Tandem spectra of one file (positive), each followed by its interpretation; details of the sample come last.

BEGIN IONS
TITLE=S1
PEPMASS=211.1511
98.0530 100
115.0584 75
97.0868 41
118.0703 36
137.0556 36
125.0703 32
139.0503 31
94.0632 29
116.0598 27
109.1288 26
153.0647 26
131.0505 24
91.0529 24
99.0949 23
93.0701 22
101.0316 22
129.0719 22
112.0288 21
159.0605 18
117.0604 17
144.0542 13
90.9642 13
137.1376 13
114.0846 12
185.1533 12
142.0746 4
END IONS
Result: By mass alone: 93.0701 C7H9+. tR 0.0 min.

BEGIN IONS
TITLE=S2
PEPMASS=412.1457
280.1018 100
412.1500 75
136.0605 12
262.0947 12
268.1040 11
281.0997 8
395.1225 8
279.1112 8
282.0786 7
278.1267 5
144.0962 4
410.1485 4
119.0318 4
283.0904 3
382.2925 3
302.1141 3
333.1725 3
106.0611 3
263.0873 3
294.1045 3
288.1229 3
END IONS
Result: Mass differences fit C5H8O4 to 280.1018. tR 2.0 min.

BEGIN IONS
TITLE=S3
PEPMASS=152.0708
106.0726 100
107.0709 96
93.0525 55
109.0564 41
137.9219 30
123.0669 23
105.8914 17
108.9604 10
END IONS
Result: Best ion formula, uncertain: C8H10NO2+. Much of the strong signal is not assigned to this ion. tR 2.0 min.

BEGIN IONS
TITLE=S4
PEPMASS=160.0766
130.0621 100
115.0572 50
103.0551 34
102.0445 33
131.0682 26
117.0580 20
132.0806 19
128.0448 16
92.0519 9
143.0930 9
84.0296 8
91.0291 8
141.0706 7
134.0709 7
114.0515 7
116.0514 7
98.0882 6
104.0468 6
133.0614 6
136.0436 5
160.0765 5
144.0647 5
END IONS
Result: C10H10NO+; most likely C10H9NO as [M+H]+. No structure assigned. tR 2.1 min.

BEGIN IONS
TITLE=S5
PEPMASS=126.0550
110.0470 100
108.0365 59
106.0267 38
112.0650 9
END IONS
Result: Best ion formula, uncertain: C6H8NO2+. Much of the strong signal is not assigned to this ion. tR 2.1 min.

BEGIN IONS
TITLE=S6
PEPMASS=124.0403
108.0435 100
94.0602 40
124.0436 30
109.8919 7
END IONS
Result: Best ion formula, uncertain: C6H6NO2+. tR 2.1 min.

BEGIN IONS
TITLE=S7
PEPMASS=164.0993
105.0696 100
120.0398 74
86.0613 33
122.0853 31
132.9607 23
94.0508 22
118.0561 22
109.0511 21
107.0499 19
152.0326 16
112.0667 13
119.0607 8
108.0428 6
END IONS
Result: Mass differences fit C2H6O to 118.0561. tR 3.0 min.

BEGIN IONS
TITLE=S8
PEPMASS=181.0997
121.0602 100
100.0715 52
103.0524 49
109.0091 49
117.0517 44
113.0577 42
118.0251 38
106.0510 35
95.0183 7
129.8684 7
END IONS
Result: Mass differences fit C6H6 to 103.0524. tR 3.2 min.

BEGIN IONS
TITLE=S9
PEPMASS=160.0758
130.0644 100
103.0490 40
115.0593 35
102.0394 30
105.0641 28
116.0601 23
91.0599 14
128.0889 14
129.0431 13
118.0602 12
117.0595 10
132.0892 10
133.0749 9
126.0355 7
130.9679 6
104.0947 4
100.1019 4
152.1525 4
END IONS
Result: Best ion formula, uncertain: C10H10NO+. Much of the strong signal is not assigned to this ion. tR 3.3 min.

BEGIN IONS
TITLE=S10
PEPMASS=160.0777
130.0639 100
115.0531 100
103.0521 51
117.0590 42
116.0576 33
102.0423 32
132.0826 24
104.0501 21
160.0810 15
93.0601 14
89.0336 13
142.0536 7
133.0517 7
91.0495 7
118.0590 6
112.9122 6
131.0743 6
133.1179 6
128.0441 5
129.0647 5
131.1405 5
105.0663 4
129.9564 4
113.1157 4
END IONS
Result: Mass differences fit CO to 132.0826. By mass alone: 104.0501 C7H6N+. tR 3.5 min.

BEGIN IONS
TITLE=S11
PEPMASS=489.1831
125.0703 100 C6H9N2O+
181.1001 28 C6H17N2O2S+
153.1026 11 C8H13N2O+
246.0942 9
267.0736 8
126.0853 5
114.0485 5
98.0560 4
110.0684 4
487.1393 4
151.0854 4
245.0999 4
352.0565 3
127.0534 3
297.1089 3
320.1075 3
357.0797 3
116.0811 3
136.0588 3
298.0725 3
109.0767 3
369.9774 3
431.0101 3
114.9781 3
139.0456 3
317.0163 3
END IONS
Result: Best ion formula, uncertain: C20H33N4O6S2+. A better scan would help confirm this. Estimated probability 0.70. tR 3.5 min.
Possible structures for C10H16N2O3S [2M+H]+ (probability): 30% Cyclo(L-Pro-OMet), C[S+]([O-])CCC1NC(=O)C2CCCN2C1=O; 70% something else

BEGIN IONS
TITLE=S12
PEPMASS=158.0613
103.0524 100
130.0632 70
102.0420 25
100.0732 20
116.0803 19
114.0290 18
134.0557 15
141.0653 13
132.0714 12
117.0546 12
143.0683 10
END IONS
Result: Composition C10H8NO+; not identified further. Much of the strong signal is not assigned to this ion. tR 3.6 min.

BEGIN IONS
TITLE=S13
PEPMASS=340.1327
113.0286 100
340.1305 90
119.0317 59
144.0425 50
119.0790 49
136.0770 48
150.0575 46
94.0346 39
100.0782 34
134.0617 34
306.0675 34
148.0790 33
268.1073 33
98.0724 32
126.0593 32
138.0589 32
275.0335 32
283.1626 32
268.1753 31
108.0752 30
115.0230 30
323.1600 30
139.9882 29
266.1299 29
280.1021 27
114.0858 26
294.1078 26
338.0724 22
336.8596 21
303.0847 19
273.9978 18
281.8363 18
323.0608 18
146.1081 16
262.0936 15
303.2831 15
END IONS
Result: Mass differences fit C2H2O3 to 266.1299. By mass alone: 136.0770 C8H10NO+. Often a marker: 136.0770 (tyrosine immonium); isomers are possible. tR 3.6 min.

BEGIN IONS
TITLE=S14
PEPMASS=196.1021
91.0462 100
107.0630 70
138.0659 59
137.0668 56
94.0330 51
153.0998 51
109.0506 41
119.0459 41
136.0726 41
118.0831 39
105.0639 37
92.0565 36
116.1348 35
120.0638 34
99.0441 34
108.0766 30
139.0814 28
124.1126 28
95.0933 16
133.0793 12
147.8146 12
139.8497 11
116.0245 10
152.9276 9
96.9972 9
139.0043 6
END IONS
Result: Mass differences fit HPO3 to 116.1348. By mass alone: 124.1126 C8H14N+. tR 3.6 min.

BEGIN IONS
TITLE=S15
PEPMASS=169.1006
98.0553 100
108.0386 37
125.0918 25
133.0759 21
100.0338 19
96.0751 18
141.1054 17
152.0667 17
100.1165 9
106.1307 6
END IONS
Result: Mass differences fit CO to 141.1054. tR 3.8 min.

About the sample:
Species: Streptomyces
Instrument: GCT
Run details: setting: marine sponge-associated; material: bacterial culture isolated from marine sponge
Project: Streptomyces from around Sabang island
Keywords: Marine Bacteria, Streptomyces
Accession: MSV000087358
